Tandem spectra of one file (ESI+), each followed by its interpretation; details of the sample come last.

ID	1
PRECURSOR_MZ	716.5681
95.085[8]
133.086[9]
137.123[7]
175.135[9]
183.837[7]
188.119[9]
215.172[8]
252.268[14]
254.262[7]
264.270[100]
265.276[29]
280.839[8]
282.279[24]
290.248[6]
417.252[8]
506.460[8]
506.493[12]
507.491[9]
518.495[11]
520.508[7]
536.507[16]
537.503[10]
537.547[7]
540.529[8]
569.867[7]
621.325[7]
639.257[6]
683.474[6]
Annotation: A weak lead: HexCer 34:1;O3, C40H77NO9, [M+H]+. Confidence 0.68. Eluted at 7.4 min.
Assigned peaks: m/z 537.503 C38H65O+ (C2H13NO8 lost) | m/z 536.507 C34H66NO3+ (C6H12O6 lost) | m/z 520.508 C34H66NO2+ (C6H12O7 lost) | m/z 518.495 C34H64NO2+ (C6H14O7 lost) | m/z 507.491 C37H63+ | m/z 506.493 C33H64NO2+ | m/z 506.460 C32H60NO3+ | m/z 417.252 C21H37O8+ | m/z 290.248 C19H32NO+ | m/z 282.279 C18H36NO+ | m/z 264.270 C18H34N+ | m/z 252.268 C17H34N+ | m/z 175.135 C9H19O3+ | m/z 95.085 C7H11+

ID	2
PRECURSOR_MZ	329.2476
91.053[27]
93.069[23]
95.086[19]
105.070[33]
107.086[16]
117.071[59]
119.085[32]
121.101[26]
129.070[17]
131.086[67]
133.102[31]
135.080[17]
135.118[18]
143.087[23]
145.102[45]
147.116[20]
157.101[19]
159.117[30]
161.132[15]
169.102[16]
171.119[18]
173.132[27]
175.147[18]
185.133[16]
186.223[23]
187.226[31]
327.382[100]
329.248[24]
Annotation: Composition C22H33O2+; not identified further. Confidence 1.00. Eluted at 5.4 min.
Assigned peaks: m/z 329.248 precursor | m/z 185.133 C14H17+ (C8H16O2 lost) | m/z 175.147 C13H19+ (C9H14O2 lost) | m/z 173.132 C13H17+ (C9H16O2 lost) | m/z 171.119 C13H15+ (C9H18O2 lost) | m/z 169.102 C13H13+ (C9H20O2 lost) | m/z 161.132 C12H17+ (C10H16O2 lost) | m/z 159.117 C12H15+ (C10H18O2 lost) | m/z 157.101 C12H13+ (C10H20O2 lost) | m/z 147.116 C11H15+ (C11H18O2 lost) | m/z 145.102 C11H13+ (C11H20O2 lost) | m/z 143.087 C11H11+ (C11H22O2 lost) | m/z 135.118 C10H15+ (C12H18O2 lost) | m/z 135.080 C9H11O+ (C13H22O lost) | m/z 133.102 C10H13+ (C12H20O2 lost) | m/z 131.086 C10H11+ (C12H22O2 lost) | m/z 129.070 C10H9+ | m/z 121.101 C9H13+ | m/z 119.085 C9H11+ | m/z 117.071 C9H9+ | m/z 107.086 C8H11+ | m/z 105.070 C8H9+ | m/z 95.086 C7H11+ | m/z 93.069 C7H9+

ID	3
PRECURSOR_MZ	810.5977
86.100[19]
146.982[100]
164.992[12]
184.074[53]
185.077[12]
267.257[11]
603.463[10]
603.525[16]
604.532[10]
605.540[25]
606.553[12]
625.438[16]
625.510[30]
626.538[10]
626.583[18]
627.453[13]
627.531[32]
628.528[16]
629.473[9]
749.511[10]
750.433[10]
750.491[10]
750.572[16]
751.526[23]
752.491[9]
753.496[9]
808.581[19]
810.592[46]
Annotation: Ion formula probably C46H85NO8P+. Eluted at 6.3 min.

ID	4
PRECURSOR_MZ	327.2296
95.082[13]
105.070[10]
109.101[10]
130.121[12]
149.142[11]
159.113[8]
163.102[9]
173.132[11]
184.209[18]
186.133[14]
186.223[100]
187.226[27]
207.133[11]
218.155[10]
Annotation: Ion formula probably C20H32NaO2+. A better scan would help confirm this. Eluted at 5.7 min.

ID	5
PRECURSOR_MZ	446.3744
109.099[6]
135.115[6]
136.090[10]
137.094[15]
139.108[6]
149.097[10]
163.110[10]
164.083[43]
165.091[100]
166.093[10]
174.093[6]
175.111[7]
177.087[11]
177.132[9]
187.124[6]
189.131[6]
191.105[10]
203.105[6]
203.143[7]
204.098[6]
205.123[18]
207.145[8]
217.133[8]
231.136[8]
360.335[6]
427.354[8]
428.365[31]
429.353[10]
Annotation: Neutral losses: H2O to 428.365. Tentative formulas, best first: C27H48N3O2+ 0.86. If right, neutral C27H47N3O2, [M+H]+. If C27H48N3O2+: main product ions: 429.353 C27H45N2O2+, 428.365 C27H46N3O+, 360.335 C23H42N3+, 217.133 C13H17N2O+, 205.123 C13H17O2+, 203.143 C14H19O+, 187.124 C12H15N2+, 174.093 C11H12NO+, 165.091 C10H13O2+, 164.083 C8H10N3O+, 149.097 C10H13O+, 135.115 C5H15N2O2+. Eluted at 6.6 min.

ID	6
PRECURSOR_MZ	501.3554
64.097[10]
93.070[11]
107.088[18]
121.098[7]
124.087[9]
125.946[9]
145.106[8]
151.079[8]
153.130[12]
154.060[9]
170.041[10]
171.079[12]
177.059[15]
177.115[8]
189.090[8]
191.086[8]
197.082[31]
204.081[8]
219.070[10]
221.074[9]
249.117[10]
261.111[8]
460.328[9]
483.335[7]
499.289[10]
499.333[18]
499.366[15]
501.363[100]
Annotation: Ion formula probably C31H49O5+. A better scan would help confirm this. Eluted at 5.5 min.

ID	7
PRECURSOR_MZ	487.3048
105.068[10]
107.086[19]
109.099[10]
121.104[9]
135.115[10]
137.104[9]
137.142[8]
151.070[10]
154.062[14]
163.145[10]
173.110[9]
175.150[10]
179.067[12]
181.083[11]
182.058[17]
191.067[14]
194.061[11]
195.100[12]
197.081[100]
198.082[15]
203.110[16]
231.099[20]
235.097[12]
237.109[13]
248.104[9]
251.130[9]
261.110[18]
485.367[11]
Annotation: Composition C29H43O6+; not identified further. A better scan would help confirm this. Confidence 0.94. Eluted at 5.5 min.
Assigned peaks: m/z 251.130 C14H19O4+ | m/z 235.097 C13H15O4+ | m/z 197.081 C10H13O4+ | m/z 195.100 C11H15O3+ | m/z 175.150 C13H19+ | m/z 107.086 C8H11+

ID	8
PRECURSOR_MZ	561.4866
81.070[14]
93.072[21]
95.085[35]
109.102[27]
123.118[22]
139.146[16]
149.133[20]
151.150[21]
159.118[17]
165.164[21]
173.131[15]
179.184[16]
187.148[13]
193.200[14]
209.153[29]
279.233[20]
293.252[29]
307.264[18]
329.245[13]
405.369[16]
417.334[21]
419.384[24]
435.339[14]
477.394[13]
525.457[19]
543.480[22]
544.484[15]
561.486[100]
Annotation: Ion formula probably C36H65O4+. Confidence 0.54. Eluted at 5.8 min.
Possible structures for C36H64O4 [M+H]+ (probability): CCC=CCC=CCC=CCCCCCCCC(=O)OC(CCCCCCCCCCCCCCCC)C(=O)O (0.20) | CCCCCC=CCC=CCC=CCCCCCCCCC(=O)OC(CCCCCCCCCCCC)C(=O)O (0.10) | CCC=CCC=CCC=CCCCCCCCCCC(=O)OC(CCCCCCCCCCCCCC)C(=O)O (0.10) | not listed (0.60)
Assigned peaks: m/z 561.486 precursor | m/z 543.480 C36H63O3+ (H2O lost) | m/z 477.394 C30H53O4+ (C6H12 lost) | m/z 417.334 C27H45O3+ (C9H20O lost) | m/z 307.264 C20H35O2+ | m/z 279.233 C18H31O2+ | m/z 209.153 C13H21O2+ | m/z 187.148 C14H19+ | m/z 173.131 C13H17+ | m/z 165.164 C12H21+ | m/z 159.118 C12H15+ | m/z 149.133 C11H17+ | m/z 123.118 C9H15+ | m/z 109.102 C8H13+ | m/z 95.085 C7H11+ | m/z 81.070 C6H9+

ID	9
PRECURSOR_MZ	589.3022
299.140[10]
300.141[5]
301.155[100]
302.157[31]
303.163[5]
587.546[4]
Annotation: Tentatively CCC1=C(C)C(=O)NC1=Cc1[nH]c(Cc2[nH]c(CC3=NC(=O)C(C)=C3CC)c(CCC(=O)O)c2C)c(C)c1CCC(=O)O or a related isomer (C33H40N4O6, [M+H]+). Class: Tetrapyrroles and derivatives. Confidence 0.50. Eluted at 6.8 min.
Possible structures for C33H40N4O6 [M+H]+ (probability): CCC1=C(C)C(=Cc2[nH]c(Cc3[nH]c(C=C4NC(=O)C(CC)=C4C)c(C)c3CCC(=O)O)c(CCC(=O)O)c2C)NC1=O (0.25) | CCC1=C(C)C(=Cc2[nH]c(Cc3[nH]c(C=C4NC(=O)C(C)=C4CC)c(C)c3CCC(=O)O)c(CCC(=O)O)c2C)NC1=O (0.20) | CCC1=C(C)C(=O)N=C1Cc1[nH]c(Cc2[nH]c(CC3=NC(=O)C(C)=C3CC)c(C)c2CCC(=O)O)c(CCC(=O)O)c1C (0.06) | CCC1=C(C)C(=O)NC1=Cc1[nH]c(Cc2[nH]c(CC3=NC(=O)C(C)=C3CC)c(CCC(=O)O)c2C)c(C)c1CCC(=O)O (0.04) | not listed (0.45)
Assigned peaks: m/z 301.155 C17H21N2O3+ | m/z 299.140 C17H19N2O3+

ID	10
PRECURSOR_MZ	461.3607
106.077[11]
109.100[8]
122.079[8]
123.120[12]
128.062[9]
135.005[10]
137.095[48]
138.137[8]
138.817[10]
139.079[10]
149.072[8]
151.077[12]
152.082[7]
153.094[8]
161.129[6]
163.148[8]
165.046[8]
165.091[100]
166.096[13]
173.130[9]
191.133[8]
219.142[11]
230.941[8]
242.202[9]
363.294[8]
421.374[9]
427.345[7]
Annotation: Tentatively 13'-carboxy-alpha-tocopherol, Cc1c(C)c2c(c(C)c1O)CCC(C)(CCCC(C)CCCC(C)CCCC(C)C(=O)O)O2 or a related isomer (C29H48O4, [M+H]+). Class: Prenol lipids. Confidence 0.55. Eluted at 6.4 min.
Possible structures for C29H48O4 [M+H]+ (probability): 13'-carboxy-alpha-tocopherol, Cc1c(C)c2c(c(C)c1O)CCC(C)(CCCC(C)CCCC(C)CCCC(C)C(=O)O)O2 (0.55) | not listed (0.45)
Assigned peaks: m/z 363.294 C23H39O3+ (C6H10O lost) | m/z 165.091 C10H13O2+ | m/z 163.148 C12H19+ | m/z 151.077 C9H11O2+ | m/z 137.095 C9H13O+

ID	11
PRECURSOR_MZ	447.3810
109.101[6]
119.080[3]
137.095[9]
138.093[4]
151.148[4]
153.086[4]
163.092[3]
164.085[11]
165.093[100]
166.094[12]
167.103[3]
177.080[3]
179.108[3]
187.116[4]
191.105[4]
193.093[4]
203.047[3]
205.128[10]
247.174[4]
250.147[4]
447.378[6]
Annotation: Likely formula C29H50O3 ([M+H]+, ion C29H51O3+). A better scan would help confirm this. Confidence 0.82. Eluted at 6.7 min.
Possible structures for C29H50O3 [M+H]+ (probability): Cc1c(C)c2c(c(C)c1O)CCC(C)(CCCC(C)CC(O)CC(C)CCCC(C)C)O2 (0.21) | 13-hydroxy-alpha-tocopherol, Cc1c(C)c2c(c(C)c1O)CCC(C)(CCCC(C)CCCC(C)CCCC(C)CO)O2 (0.08) | Cc1c(C)c2c(c(C)c1O)CCC(C)(CCCC(C)CCCC(C)CCC(O)C(C)C)O2 (0.05) | Cc1c(C)c2c(c(C)c1O)CCC(C)(CCCC(C)CCCC(C)CCCC(C)(C)O)O2 (0.05) | not listed (0.61)
Assigned peaks: m/z 191.105 C12H15O2+ | m/z 165.093 C10H13O2+ | m/z 137.095 C9H13O+ | m/z 109.101 C8H13+

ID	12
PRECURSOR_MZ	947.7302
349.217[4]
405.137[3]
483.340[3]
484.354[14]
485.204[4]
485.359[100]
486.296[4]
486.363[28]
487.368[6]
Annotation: Ion formula probably C58H100NaO8+. Another ion of the same compound would help confirm this. Confidence 0.67. Eluted at 5.6 min.
Assigned peaks: m/z 485.359 C29H50NaO4+

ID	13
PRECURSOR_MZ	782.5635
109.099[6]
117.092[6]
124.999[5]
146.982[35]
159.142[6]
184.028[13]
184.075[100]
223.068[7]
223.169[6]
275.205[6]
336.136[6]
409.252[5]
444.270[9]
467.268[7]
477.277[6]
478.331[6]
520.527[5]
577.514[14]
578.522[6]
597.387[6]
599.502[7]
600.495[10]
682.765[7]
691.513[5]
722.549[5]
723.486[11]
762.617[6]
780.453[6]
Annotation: Ion formula probably C42H82NNaO8P+. Confidence 0.84. Eluted at 6.8 min.
Assigned peaks: m/z 722.549 C40H78NNaO6P+ (C2H4O2 lost) | m/z 597.387 C31H59NaO7P+ (C11H23NO lost) | m/z 146.982 C2H5NaO4P+ | m/z 117.092 C6H13O2+

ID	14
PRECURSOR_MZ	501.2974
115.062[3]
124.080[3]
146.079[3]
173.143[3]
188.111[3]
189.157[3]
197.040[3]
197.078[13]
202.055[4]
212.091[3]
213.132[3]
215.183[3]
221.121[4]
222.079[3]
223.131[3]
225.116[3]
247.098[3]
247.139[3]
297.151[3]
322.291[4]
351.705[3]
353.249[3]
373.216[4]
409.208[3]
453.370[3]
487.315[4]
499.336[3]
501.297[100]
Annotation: Ion formula probably C31H42NaO4+. Another ion of the same compound would help confirm this. Eluted at 5.5 min.

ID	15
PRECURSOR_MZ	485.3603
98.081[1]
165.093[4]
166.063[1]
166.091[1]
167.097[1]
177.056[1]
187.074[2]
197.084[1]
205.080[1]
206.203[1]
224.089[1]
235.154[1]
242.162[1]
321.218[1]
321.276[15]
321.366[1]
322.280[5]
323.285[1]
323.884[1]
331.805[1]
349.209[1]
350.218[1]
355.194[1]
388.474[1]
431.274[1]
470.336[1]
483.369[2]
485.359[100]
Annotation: Ion formula probably C29H50NaO4+. Another ion of the same compound would help confirm this. Confidence 0.78. Eluted at 5.6 min.
Assigned peaks: m/z 485.359 precursor | m/z 321.276 C19H38NaO2+ (C10H12O2 lost) | m/z 177.056 C10H9O3+ | m/z 165.093 C10H13O2+

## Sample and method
Organism: Mus musculus
Acquired on: impact
Genotype: ApoE knockout
Material: feces
Dataset: ApoE-Knockout Mice Hypoxia Antibiotics
Accession: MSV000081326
